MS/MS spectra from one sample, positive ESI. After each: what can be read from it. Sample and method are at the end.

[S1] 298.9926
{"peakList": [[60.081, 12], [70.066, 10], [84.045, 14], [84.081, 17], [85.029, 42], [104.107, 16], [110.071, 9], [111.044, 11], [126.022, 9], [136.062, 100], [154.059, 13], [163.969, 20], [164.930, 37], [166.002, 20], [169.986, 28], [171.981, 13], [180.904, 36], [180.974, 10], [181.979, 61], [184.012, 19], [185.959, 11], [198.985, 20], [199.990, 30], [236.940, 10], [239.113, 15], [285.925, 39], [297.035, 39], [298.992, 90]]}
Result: By mass alone: 85.029 C4H5O2+, 84.081 C5H10N+, 84.045 C4H6NO+, 70.066 C4H8N+, 60.081 C3H10N+. Often a marker: 85.029 (the acylcarnitine marker), 84.081 (lysine or pipecolate immonium); isomers are possible. RT = 0.3 min

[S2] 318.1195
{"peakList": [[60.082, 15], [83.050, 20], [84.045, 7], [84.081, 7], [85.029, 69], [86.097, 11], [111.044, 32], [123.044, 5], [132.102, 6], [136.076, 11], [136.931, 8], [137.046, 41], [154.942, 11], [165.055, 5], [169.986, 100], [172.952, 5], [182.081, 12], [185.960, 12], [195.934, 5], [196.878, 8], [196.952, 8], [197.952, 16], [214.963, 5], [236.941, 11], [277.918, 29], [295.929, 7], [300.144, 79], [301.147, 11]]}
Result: By mass alone: 132.102 C6H14NO2+, 111.044 C6H7O2+, 86.097 C5H12N+, 85.029 C4H5O2+, 84.081 C5H10N+, 84.045 C4H6NO+, 83.050 C5H7O+, 60.082 C3H10N+. Often a marker: 85.029 (the acylcarnitine marker); isomers are possible. RT = 0.3 min

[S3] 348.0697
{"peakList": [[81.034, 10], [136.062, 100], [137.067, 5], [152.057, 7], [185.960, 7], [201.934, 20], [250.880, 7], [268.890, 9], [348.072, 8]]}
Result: [M+H]+ of C10H14N5O7P; probably 3'-AMP, Nc1ncnc2c1ncn2C1OC(CO)C(OP(=O)(O)O)C1O or a near isomer. Likely class: Purine nucleotides. RT = 0.3 min.
Chance of each structure for C10H14N5O7P [M+H]+: 2'-Adenylic acid, Nc1ncnc2c1ncn2C1OC(CO)C(O)C1OP(=O)(O)O: 0.30 | 3'-AMP, Nc1ncnc2c1ncn2C1OC(CO)C(OP(=O)(O)O)C1O: 0.20 | adenosine 5'-monophosphate, Nc1ncnc2c1ncn2C1OC(COP(=O)(O)O)C(O)C1O: 0.15 | Nc1ncnc2c1ncn2C1OC(CO)C2OP(O)(O)(O)OC21: 0.03 | Nc1ncnc2c1ncn2C1OC(CO)C(O)(P(=O)(O)O)C1O: 0.03 | something else: 0.29
Assigned peaks: 348.072 C10H15N5O7P+ precursor | 81.034 C5H5O+

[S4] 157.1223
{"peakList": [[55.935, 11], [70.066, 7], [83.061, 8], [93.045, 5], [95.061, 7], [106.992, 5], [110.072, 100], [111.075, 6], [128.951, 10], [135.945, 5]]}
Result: Ion formula probably C9H17O2+. A better scan would help confirm this. RT = 0.2 min

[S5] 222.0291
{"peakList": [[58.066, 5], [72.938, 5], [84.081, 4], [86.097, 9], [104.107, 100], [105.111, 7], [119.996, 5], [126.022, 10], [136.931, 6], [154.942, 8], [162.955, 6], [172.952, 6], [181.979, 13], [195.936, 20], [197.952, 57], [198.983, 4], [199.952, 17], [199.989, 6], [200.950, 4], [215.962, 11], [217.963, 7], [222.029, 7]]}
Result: Likely Phosphocholine, C[N+](C)(C)CCOP(=O)([O-])O (C5H14NO4P, [M+K]+). Much of the strong signal is not assigned to this ion. RT = 0.3 min

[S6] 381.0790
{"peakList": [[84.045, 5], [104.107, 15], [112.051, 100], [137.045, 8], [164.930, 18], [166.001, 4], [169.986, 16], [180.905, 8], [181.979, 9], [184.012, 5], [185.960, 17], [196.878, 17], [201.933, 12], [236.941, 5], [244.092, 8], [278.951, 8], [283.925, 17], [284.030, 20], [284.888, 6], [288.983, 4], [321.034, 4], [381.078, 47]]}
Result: Likely inorganic or metal-containing ion. A better scan would help confirm this. RT = 0.3 min

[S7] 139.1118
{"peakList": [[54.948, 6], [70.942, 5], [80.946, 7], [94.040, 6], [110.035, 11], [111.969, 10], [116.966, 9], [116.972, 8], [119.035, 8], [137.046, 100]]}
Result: Likely inorganic or metal-containing ion. A better scan would help confirm this. RT = 0.2 min

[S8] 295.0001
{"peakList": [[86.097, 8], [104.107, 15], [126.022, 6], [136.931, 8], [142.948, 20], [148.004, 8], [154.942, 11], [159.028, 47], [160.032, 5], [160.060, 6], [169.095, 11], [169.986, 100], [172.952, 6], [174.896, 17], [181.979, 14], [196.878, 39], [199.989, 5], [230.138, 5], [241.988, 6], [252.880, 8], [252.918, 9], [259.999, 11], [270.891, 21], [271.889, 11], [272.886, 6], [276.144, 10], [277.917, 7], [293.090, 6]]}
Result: By mass alone: 86.097 C5H12N+. RT = 0.3 min

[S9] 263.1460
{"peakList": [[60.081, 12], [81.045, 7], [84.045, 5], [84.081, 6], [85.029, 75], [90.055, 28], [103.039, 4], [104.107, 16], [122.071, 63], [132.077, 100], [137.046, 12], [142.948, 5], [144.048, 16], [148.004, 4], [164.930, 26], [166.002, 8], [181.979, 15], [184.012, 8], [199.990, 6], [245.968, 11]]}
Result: Tentatively Creatine, CN(CC(=O)O)C(=N)N (C4H9N3O2, [2M+H]+). Another ion of the same compound would help confirm this. RT = 0.3 min.
Assigned peaks: 137.046 C5H5N4O+ (C3H14N2O3 lost) | 132.077 C4H10N3O2+ (C4H9N3O2 lost) | 122.071 C6H8N3+ (C2H11N3O4 lost) | 104.107 C5H14NO+ (C3H5N5O3 lost) | 103.039 C4H7O3+ (C4H12N6O lost) | 90.055 C3H8NO2+ (C5H11N5O2 lost) | 85.029 C4H5O2+ (C4H14N6O2 lost) | 84.081 C5H10N+ (C3H9N5O4 lost) | 84.045 C4H6NO+ (C4H13N5O3 lost) | 81.045 C4H5N2+ (C4H14N4O4 lost) | 60.081 C3H10N+

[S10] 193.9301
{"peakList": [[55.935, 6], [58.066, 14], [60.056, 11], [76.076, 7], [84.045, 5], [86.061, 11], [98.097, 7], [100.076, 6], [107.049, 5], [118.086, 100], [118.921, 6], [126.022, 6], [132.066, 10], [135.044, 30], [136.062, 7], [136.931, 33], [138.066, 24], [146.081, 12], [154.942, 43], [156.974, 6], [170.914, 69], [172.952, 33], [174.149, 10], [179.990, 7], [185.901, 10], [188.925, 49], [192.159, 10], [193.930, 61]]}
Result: Probably not a sample metabolite as such: iron adduct ion, FeC3H5NO3Cl+. RT = 0.3 min

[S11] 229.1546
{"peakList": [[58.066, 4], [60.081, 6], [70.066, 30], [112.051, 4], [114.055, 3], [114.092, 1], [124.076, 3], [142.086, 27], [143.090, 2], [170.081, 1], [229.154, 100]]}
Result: Tentatively Tmap, CC(C(=O)N1CCCC1C(=O)[O-])[N+](C)(C)C (C11H21N2O3, [M]+). Likely class: Carboxylic acids and derivatives. RT = 0.3 min.
Chance of each structure for C11H20N2O3 [M]+: Tmap, CC(C(=O)N1CCCC1C(=O)[O-])[N+](C)(C)C: 0.70 | something else: 0.30
Assigned peaks: 229.154 C11H21N2O3+ precursor | 170.081 C8H12NO3+ (C3H9N lost) | 142.086 C7H12NO2+ (C4H9NO lost) | 124.076 C7H10NO+ (C4H11NO2 lost) | 114.092 C6H12NO+ (C5H9NO2 lost) | 114.055 C5H8NO2+ (C6H13NO lost) | 70.066 C4H8N+ (C7H13NO3 lost) | 60.081 C3H10N+ (C8H11NO3 lost) | 58.066 C3H8N+ (C8H13NO3 lost)

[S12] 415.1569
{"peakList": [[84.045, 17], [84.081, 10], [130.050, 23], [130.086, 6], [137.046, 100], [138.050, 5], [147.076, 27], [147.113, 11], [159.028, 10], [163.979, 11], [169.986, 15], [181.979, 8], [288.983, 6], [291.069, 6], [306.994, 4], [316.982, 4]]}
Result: Formula candidates: C15H23N6O8+ (69% of fragment height). By mass alone: 147.113 C6H15N2O2+, 147.076 C5H11N2O3+, 130.050 C5H8NO3+, 84.081 C5H10N+, 84.045 C4H6NO+. Often a marker: 84.045 (glutamate or glutamine fragment); isomers are possible. RT = 0.3 min

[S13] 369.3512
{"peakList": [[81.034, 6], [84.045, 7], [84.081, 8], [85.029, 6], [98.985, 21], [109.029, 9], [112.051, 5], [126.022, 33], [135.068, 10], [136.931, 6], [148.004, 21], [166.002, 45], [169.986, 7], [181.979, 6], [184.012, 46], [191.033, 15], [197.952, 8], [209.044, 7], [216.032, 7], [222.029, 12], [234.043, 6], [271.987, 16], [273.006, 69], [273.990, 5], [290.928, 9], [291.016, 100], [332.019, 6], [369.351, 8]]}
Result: The ion is C27H45+. A better scan would help confirm this. Much of the strong signal is not assigned to this ion. RT = 0.2 min

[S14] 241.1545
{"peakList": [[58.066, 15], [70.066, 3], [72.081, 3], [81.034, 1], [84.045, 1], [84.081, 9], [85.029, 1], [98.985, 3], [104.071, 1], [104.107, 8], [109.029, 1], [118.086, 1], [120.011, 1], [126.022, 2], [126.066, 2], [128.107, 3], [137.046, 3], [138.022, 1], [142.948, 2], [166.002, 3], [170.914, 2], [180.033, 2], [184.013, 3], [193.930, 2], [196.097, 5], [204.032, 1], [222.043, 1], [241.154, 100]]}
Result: Ion formula probably C12H21N2O3+. A better scan would help confirm this. RT = 0.3 min.
Assigned peaks: 241.154 C12H21N2O3+ precursor | 196.097 C10H14NO3+ (C2H7N lost) | 128.107 C7H14NO+ (C5H7NO2 lost) | 118.086 C5H12NO2+ (C7H9NO lost) | 109.029 C6H5O2+ (C6H16N2O lost) | 104.107 C5H14NO+ (C7H7NO2 lost) | 104.071 C4H10NO2+ (C8H11NO lost) | 85.029 C4H5O2+ (C8H16N2O lost) | 84.081 C5H10N+ (C7H11NO3 lost) | 84.045 C4H6NO+ (C8H15NO2 lost) | 81.034 C5H5O+ (C7H16N2O2 lost) | 72.081 C4H10N+ (C8H11NO3 lost) | 70.066 C4H8N+ (C8H13NO3 lost) | 58.066 C3H8N+ (C9H13NO3 lost)

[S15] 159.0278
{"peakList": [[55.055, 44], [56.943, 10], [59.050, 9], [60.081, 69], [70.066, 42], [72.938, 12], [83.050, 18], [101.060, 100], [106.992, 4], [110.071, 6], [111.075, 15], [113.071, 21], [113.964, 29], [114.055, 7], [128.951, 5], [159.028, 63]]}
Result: By mass alone: 83.050 C5H7O+, 59.050 C3H7O+, 55.055 C4H7+. RT = 0.3 min

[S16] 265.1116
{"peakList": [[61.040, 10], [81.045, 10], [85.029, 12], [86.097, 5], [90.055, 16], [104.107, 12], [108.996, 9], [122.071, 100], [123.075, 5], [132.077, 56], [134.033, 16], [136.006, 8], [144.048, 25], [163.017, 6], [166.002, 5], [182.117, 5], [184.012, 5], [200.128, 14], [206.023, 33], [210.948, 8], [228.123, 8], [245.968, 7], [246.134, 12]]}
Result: The ion is C12H17N4OS+. RT = 0.3 min

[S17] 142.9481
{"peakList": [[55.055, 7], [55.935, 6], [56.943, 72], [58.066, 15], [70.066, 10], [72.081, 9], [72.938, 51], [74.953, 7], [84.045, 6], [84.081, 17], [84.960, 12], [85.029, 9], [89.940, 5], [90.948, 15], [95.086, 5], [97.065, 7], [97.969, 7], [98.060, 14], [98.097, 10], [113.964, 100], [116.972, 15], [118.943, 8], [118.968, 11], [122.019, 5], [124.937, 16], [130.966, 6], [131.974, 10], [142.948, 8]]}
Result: Probably not a sample metabolite as such: iron adduct ion, FeC3H5NS+. RT = 0.3 min

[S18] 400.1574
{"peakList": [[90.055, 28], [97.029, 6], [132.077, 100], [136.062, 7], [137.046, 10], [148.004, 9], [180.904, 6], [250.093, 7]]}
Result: By mass alone: 97.029 C5H5O2+, 90.055 C3H8NO2+. RT = 0.3 min

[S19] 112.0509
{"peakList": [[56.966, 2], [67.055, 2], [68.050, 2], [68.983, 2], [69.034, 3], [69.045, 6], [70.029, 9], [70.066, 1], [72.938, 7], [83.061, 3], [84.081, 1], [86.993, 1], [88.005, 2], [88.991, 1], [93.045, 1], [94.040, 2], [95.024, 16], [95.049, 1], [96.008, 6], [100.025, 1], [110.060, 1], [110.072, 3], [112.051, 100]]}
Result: Ion formula probably C4H6N3O+. RT = 0.3 min.
Chance of each structure for C4H5N3O [M+H]+: Cytosine, N=c1ccnc(O)[nH]1: 0.14 | Isocytosine, Nc1nc(=O)cc[nH]1: 0.10 | something else: 0.76
Assigned peaks: 112.051 C4H6N3O+ precursor | 95.024 C4H3N2O+ (NH3 lost) | 94.040 C4H4N3+ (H2O lost) | 70.029 C3H4NO+ (CH2N2 lost) | 69.045 C3H5N2+ (HNCO lost)

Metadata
Acquired on: Q Exactive
Study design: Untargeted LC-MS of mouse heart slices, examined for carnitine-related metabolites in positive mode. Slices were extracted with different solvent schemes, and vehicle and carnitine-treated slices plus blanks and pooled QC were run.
Method: C8 column, positive mode, Q Exactive
Run type: pooled QC
Project: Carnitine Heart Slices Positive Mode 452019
